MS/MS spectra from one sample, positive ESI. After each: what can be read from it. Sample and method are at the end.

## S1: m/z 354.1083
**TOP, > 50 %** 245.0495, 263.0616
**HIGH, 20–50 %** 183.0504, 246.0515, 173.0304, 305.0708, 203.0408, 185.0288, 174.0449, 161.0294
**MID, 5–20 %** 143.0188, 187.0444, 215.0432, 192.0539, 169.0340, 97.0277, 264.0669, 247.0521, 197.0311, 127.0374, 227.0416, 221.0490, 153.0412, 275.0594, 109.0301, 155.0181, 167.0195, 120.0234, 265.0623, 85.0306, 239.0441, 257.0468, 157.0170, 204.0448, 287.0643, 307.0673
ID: Candidate ion formulas, none certain: C16H18F2N3O2S+, score 0.86. If right, neutral C16H17F2N3O2S, [M+H]+. Under C16H18F2N3O2S+: peaks explained: 263.0616 C13H9F2N2O2+, 239.0441 C11H9F2N2S+, 227.0416 C13H5F2N2+, 203.0408 C11H5F2N2+, 97.0277 C5H5O2+. Retention time: 15 s.

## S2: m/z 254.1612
**TOP, > 50 %** 195.1129 [C10H15N2O2+ (CH5N3 lost)]
**HIGH, 20–50 %** 167.1182 [C9H15N2O+ (C2H5N3O lost)], 125.0713 [C6H9N2O+]
**MID, 5–20 %** 254.1609 [C11H20N5O2+ (precursor)], 196.1162, 98.0609 [C5H8NO+]
**LOW, ≤ 5 %** 194.1292 [C10H16N3O+ (CH4N2O lost)], 122.0966, 154.0732, 168.1211, 70.0670, 135.0678, 126.0736, 166.1345, 193.0974, 237.1350, 197.1183
ID: Tentatively Verpacamide A, NC(N)=NCCCC1NC(=O)C2CCCN2C1=O or a related isomer (C11H19N5O2, [M+H]+). Likely class: Carboxylic acids and derivatives. Confidence 0.58. Retention time: 26 s.
Chance of each structure for C11H19N5O2 [M+H]+: Verpacamide A, NC(N)=NCCCC1NC(=O)C2CCCN2C1=O 0.58 | not listed 0.42

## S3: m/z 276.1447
**TOP, > 50 %** 136.0757 [C8H10NO+], 187.1089
**HIGH, 20–50 %** 119.0499 [C8H7O+], 129.1019, 230.1393 [C11H20NO4+ (CH2O2 lost)], 91.0559
**MID, 5–20 %** 161.0678, 137.0781, 70.0679, 84.0811 [C5H10N+], 164.1086, 147.0456, 210.1137 [C11H16NO3+ (CH6O3 lost)], 276.1431 [C12H22NO6+ (precursor)], 118.0651 [C8H8N+], 212.1260, 188.1077, 231.1425, 120.0544, 107.0480, 170.1160
**LOW, ≤ 5 %** 258.1338 [C12H20NO5+ (H2O lost)], 157.0094, 112.0419, 130.1068, 143.0563
ID: Composition C12H22NO6+; not identified further. This scan alone may not settle the call. Confidence 0.96. Retention time: 26 s.
Chance of each structure for C12H23NO7 [M+H-H2O]+: CC(C)CC(NC(C=O)C(O)C(O)C(O)CO)C(=O)O 0.43 | CC(C)CC(NCC(=O)C(O)C(O)C(O)CO)C(=O)O 0.06 | not listed 0.51

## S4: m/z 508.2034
**TOP, > 50 %** 166.0861 [C9H12NO2+], 120.0815 [C8H10N+]
**MID, 5–20 %** 167.0906, 149.0588 [C9H9O2+], 279.0414
**LOW, ≤ 5 %** 121.0837, 131.0528, 219.0125 [C7H7O8+], 261.0298
ID: Ion formula probably C21H34NO13+. This ion alone may not settle the call. Confidence 0.62. Retention time: 34 s.

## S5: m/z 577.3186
**TOP, > 50 %** 173.1278 [C8H17N2O2+], 189.1228 [C8H17N2O3+], 201.1229 [C9H17N2O3+], 242.1134 [C10H16N3O4+], 171.0762 [C7H11N2O3+], 173.0910, 270.1431, 183.1133 [C9H15N2O2+], 371.1941, 189.0866 [C7H13N2O4+], 343.1620
**HIGH, 20–50 %** 272.1244 [C11H18N3O5+], 161.0910, 442.2299 [C19H32N5O7+], 353.1816, 290.1711 [C12H24N3O5+], 361.1721 [C14H25N4O7+], 145.0984, 577.3190 [C24H45N6O10+ (precursor)], 460.2407 [C19H34N5O8+], 260.1257, 359.1927, 272.1582 [C10H20N6O3+•], 424.2230 [C21H32N2O7+•], 341.1809, 252.1356, 254.1108, 128.1064 [C7H14NO+], 143.1181 [C7H15N2O+], 377.2031 [C15H29N4O7+], 224.1043
**MID, 5–20 %** 432.2455 [C18H34N5O7+], 541.2987 [C24H41N6O8+ (2 H2O lost)], 143.0838, 72.0825, 288.1566
ID: [M+H]+ of C24H44N6O10; probably CC(NC(=O)C(NC(=O)C(CO)NC(=O)C(NC(=O)C(N)C(C)C)C(C)O)C(C)O)C(=O)NC(C(=O)O)C(C)C or a near isomer. Confidence 0.71. Retention time: 73 s.
Chance of each structure for C24H44N6O10 [M+H]+: CC(NC(=O)C(NC(=O)C(CO)NC(=O)C(NC(=O)C(N)C(C)C)C(C)O)C(C)O)C(=O)NC(C(=O)O)C(C)C 0.71 | not listed 0.29

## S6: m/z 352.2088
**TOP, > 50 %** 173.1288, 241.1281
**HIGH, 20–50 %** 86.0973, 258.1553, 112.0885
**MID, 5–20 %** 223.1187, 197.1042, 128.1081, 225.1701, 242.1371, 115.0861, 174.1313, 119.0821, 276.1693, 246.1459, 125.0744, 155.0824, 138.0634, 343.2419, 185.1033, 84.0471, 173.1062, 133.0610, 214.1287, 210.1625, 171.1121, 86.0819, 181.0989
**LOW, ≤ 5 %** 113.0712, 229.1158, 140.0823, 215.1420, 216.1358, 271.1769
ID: Small ions: 115.0861 C5H11N2O+, 86.0973 C5H12N+. Retention time: 106 s.

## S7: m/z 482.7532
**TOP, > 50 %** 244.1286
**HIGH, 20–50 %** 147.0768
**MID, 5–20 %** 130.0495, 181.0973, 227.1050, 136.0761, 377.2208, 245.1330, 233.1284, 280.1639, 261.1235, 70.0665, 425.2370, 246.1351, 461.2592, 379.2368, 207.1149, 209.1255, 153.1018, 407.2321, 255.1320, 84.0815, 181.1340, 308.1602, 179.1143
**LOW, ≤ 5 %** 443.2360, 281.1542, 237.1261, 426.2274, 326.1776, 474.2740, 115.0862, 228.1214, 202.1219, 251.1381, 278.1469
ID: Small ions: 136.0761 C8H10NO+, 130.0495 C5H8NO3+, 84.0815 C5H10N+. Retention time: 173 s.

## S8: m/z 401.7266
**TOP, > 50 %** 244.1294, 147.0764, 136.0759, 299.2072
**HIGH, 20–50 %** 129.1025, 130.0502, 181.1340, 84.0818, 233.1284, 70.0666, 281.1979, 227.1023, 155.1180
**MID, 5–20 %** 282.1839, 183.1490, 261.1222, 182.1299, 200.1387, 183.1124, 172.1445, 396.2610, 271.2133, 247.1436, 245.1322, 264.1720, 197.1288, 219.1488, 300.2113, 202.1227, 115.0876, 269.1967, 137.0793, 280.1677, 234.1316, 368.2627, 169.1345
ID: Small ions: 169.1345 C9H17N2O+, 136.0759 C8H10NO+, 130.0502 C5H8NO3+, 129.1025 C6H13N2O+, 84.0818 C5H10N+. Retention time: 174 s.

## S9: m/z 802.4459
**TOP, > 50 %** 802.4452 [C38H60N9O10+ (precursor)], 244.1296
**HIGH, 20–50 %** 504.2449 [C24H34N5O7+], 559.3228
**MID, 5–20 %** 505.2480, 299.2066 [C14H27N4O3+], 245.1311, 407.1966, 560.3286, 396.2570, 261.1261
**LOW, ≤ 5 %** 603.3210, 531.3321, 233.1299 [C13H17N2O2+], 147.0792, 181.1339, 506.2491, 281.1987, 84.0815, 417.2464, 408.1958, 227.1023, 183.1479, 532.3318, 460.2511, 247.1370, 561.3213, 644.0030, 129.1024, 197.1281, 268.1588, 300.2114, 604.3154, 358.1691, 360.1848, 533.3357
ID: Tentatively CC(NC(=O)C(N)CCCCN)C(=O)NC(C(=O)N1CCCC1C(=O)NC(Cc1ccc(O)cc1)C(=O)N1CCCC1C(=O)NC(CCC(N)=O)C(=O)O)C(C)C or a related isomer (C38H59N9O10, [M+H]+). Confidence 0.52. Retention time: 175 s.
Chance of each structure for C38H59N9O10 [M+H]+: CC(NC(=O)C(N)CCCCN)C(=O)NC(C(=O)N1CCCC1C(=O)NC(Cc1ccc(O)cc1)C(=O)N1CCCC1C(=O)NC(CCC(N)=O)C(=O)O)C(C)C 0.52 | CC(N)C(=O)NC(CCCCN)C(=O)NC(C(=O)N1CCCC1C(=O)NC(Cc1ccc(O)cc1)C(=O)N1CCCC1C(=O)NC(CCC(N)=O)C(=O)O)C(C)C (in silico) 0.04 | not listed 0.44

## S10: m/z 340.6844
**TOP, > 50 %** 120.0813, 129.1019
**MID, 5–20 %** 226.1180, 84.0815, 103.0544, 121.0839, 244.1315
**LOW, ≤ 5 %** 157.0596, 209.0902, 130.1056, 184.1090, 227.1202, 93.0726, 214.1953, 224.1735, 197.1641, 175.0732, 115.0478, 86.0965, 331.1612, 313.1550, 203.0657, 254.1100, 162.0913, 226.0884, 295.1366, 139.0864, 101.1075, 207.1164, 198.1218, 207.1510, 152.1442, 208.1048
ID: Small ions: 120.0813 C8H10N+, 103.0544 C8H7+, 84.0815 C5H10N+. Retention time: 189 s.

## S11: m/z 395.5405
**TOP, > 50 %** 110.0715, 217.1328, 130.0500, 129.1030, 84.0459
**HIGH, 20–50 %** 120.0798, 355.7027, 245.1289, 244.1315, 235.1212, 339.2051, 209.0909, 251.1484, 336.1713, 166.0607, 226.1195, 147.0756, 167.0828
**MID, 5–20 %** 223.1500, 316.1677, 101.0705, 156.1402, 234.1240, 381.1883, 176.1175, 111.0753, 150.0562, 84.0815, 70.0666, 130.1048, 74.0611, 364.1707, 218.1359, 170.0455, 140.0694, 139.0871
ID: Small ions: 147.0756 C5H11N2O3+, 139.0871 C7H11N2O+, 130.0500 C5H8NO3+, 129.1030 C6H13N2O+, 101.0705 C4H9N2O+, 84.0815 C5H10N+, 74.0611 C3H8NO+. Retention time: 191 s.

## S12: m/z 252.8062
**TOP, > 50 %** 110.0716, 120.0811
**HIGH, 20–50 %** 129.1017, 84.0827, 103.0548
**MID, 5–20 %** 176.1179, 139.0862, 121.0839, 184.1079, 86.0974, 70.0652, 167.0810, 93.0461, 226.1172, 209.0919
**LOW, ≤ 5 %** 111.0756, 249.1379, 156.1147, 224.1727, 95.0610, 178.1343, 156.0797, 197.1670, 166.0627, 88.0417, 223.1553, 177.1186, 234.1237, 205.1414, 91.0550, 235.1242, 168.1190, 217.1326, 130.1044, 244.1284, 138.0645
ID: No confident match or formula. Retention time: 195 s.

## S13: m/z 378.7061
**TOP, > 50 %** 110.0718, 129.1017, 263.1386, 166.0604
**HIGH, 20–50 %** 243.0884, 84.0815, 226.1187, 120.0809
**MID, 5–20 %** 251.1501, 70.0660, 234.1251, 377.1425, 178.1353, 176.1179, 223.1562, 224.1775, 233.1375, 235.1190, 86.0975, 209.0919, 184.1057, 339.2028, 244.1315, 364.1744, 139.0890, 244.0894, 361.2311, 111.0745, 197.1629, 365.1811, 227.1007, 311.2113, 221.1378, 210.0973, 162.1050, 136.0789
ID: Small ions: 120.0809 C8H10N+, 86.0975 C5H12N+, 84.0815 C5H10N+, 70.0660 C4H8N+. Retention time: 196 s.

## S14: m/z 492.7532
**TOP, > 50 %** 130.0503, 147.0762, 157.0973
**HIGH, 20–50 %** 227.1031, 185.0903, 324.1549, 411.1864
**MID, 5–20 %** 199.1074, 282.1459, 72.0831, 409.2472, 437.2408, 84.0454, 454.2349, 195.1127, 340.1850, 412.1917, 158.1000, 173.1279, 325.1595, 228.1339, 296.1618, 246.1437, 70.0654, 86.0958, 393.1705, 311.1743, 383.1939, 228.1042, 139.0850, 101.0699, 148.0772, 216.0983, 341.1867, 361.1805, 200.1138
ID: Small ions: 147.0762 C5H11N2O3+, 130.0503 C5H8NO3+, 101.0699 C4H9N2O+, 86.0958 C5H12N+, 84.0454 C4H6NO+, 70.0654 C4H8N+. Retention time: 201 s.

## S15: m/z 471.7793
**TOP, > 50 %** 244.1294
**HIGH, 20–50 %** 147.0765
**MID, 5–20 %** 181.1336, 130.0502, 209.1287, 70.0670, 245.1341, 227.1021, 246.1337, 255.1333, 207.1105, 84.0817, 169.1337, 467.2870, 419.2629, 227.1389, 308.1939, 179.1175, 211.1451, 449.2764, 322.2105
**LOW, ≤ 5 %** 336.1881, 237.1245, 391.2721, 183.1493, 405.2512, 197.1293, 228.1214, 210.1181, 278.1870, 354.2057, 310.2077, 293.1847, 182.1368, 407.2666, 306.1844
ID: Small ions: 130.0502 C5H8NO3+, 84.0817 C5H10N+. Retention time: 204 s.

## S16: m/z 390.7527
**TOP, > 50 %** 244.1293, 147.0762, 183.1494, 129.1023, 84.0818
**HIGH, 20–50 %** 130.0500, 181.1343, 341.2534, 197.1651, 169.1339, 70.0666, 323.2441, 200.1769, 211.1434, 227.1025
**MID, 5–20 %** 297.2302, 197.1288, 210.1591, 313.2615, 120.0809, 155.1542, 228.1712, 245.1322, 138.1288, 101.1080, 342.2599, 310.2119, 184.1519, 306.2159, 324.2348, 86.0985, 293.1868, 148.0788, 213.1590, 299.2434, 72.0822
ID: Small ions: 169.1339 C9H17N2O+, 155.1542 C9H19N2+, 147.0762 C5H11N2O3+, 138.1288 C9H16N+, 130.0500 C5H8NO3+, 120.0809 C8H10N+, 101.1080 C5H13N2+, 84.0818 C5H10N+. Retention time: 205 s.

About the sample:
Source given for the study: food metagenome
Instrument: maXis
Sample metadata: food category: beverage_nonalcoholic; method: C18 reverse phase UHPLC, ESI positive, Bruker maXis impact HD; material: beverage; setting: liquid; extract: ethanol-water (9:1)
Study: GFOP - Food - Beverage - Data set 1
Keywords: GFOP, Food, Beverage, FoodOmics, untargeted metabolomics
